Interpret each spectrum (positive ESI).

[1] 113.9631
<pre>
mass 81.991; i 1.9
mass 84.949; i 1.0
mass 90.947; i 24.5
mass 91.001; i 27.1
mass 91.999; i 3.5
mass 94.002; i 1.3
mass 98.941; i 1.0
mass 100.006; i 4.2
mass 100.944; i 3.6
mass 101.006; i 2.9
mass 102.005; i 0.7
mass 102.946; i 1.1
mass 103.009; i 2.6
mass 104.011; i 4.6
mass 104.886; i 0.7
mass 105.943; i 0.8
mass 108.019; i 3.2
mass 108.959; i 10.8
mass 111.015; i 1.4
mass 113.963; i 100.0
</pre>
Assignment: Reads as inorganic or metal-containing ion. This scan alone may not settle the call. RT = 10.1 min

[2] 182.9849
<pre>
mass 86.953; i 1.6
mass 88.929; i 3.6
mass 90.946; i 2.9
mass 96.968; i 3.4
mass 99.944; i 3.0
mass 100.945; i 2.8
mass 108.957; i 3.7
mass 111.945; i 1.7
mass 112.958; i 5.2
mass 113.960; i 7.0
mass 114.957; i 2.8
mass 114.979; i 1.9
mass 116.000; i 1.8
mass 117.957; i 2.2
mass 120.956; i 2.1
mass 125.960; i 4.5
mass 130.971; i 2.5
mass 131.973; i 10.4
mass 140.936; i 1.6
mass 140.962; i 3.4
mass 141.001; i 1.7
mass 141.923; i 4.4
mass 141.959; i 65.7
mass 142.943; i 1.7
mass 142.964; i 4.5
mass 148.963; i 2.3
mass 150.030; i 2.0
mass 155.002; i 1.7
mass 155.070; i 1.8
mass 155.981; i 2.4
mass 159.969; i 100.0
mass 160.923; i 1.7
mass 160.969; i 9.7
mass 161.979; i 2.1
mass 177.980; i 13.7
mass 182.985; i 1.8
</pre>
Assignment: Reads as inorganic or metal-containing ion. RT = 10.4 min

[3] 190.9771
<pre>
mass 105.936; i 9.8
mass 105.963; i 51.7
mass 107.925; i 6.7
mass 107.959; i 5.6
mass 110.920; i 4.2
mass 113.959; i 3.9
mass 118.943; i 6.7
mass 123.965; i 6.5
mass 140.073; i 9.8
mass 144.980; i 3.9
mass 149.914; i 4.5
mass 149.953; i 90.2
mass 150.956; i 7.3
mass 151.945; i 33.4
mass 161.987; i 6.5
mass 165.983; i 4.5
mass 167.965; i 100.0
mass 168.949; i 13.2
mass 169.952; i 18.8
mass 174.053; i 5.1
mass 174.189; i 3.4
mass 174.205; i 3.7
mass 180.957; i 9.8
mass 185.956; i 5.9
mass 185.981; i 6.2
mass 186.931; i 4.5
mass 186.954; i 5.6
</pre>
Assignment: Reads as inorganic or metal-containing ion. RT = 10.4 min

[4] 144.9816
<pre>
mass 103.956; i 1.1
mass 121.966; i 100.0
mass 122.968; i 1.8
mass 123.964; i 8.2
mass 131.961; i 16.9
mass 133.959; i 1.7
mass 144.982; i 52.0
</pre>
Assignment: Reads as inorganic or metal-containing ion. RT = 10.6 min

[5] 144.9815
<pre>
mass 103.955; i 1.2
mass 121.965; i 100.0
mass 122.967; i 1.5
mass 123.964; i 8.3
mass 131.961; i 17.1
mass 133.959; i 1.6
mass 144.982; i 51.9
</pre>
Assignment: Reads as inorganic or metal-containing ion. RT = 11.3 min

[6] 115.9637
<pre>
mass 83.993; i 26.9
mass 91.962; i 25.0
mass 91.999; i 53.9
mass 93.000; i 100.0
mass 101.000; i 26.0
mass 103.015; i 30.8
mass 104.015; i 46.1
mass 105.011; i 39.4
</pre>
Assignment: Reads as inorganic or metal-containing ion. This scan alone may not settle the call. RT = 11.5 min

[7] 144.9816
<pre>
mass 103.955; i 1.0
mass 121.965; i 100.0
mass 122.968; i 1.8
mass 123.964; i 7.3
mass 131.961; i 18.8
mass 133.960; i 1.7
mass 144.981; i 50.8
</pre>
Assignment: Reads as inorganic or metal-containing ion. RT = 11.7 min

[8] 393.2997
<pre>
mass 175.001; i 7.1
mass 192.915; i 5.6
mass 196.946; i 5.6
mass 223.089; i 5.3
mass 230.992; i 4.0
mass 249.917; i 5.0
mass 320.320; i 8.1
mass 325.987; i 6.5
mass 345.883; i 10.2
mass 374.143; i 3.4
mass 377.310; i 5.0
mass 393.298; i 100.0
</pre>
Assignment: Ion formula probably C24H41O4+. RT = 11.9 min

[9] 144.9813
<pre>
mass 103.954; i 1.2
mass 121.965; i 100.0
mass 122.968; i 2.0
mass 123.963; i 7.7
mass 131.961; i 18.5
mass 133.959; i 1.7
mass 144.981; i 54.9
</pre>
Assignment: Reads as inorganic or metal-containing ion. RT = 12.2 min

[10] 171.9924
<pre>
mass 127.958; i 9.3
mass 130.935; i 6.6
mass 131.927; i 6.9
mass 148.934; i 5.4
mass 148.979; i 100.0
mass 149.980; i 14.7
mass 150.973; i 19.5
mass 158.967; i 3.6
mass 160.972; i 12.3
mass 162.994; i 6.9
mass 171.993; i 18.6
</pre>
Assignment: Reads as inorganic or metal-containing ion. RT = 12.4 min

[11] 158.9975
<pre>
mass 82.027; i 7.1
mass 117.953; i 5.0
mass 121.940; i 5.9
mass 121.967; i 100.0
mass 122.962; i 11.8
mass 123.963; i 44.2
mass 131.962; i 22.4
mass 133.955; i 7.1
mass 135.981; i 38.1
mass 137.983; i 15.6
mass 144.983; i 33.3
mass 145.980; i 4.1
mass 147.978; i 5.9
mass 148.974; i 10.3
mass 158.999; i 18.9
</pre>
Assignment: Reads as inorganic or metal-containing ion. RT = 12.5 min

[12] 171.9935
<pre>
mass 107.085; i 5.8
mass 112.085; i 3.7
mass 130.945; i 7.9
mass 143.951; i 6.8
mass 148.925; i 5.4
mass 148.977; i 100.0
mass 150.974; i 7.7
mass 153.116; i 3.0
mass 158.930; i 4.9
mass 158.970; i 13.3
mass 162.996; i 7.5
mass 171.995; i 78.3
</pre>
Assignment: Reads as inorganic or metal-containing ion. RT = 12.8 min

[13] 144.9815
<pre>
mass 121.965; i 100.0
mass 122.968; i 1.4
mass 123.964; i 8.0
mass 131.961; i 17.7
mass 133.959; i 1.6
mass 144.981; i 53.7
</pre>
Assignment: Reads as inorganic or metal-containing ion. RT = 13.0 min

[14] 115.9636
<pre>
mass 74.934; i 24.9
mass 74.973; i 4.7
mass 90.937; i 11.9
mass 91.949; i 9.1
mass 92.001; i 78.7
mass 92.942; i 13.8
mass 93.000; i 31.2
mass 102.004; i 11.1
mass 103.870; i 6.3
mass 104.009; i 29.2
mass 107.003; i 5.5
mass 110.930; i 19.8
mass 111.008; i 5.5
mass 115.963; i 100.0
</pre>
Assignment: Reads as inorganic or metal-containing ion. This scan alone may not settle the call. RT = 13.2 min

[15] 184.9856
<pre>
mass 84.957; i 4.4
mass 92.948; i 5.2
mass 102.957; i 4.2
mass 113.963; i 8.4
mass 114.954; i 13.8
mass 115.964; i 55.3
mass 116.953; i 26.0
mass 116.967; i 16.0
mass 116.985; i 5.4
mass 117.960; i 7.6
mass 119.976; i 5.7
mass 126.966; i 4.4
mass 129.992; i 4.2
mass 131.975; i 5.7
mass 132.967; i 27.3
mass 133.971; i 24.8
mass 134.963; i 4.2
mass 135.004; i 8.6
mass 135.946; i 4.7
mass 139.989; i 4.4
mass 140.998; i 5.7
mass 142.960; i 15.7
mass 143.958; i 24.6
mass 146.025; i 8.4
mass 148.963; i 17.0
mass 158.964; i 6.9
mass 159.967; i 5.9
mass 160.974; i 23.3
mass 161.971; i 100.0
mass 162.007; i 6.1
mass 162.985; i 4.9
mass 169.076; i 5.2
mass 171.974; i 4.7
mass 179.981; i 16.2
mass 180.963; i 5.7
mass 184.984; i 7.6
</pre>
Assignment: Reads as inorganic or metal-containing ion. RT = 13.2 min

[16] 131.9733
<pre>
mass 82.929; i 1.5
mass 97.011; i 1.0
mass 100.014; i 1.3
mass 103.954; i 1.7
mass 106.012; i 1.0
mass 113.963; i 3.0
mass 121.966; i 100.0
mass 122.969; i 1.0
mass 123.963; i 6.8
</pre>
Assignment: Reads as inorganic or metal-containing ion. RT = 13.2 min

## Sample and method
Acquired on: maXis 4G
Study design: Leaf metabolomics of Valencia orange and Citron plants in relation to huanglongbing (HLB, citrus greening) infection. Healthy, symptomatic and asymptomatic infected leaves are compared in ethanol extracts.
Run type: pooled QC
Project: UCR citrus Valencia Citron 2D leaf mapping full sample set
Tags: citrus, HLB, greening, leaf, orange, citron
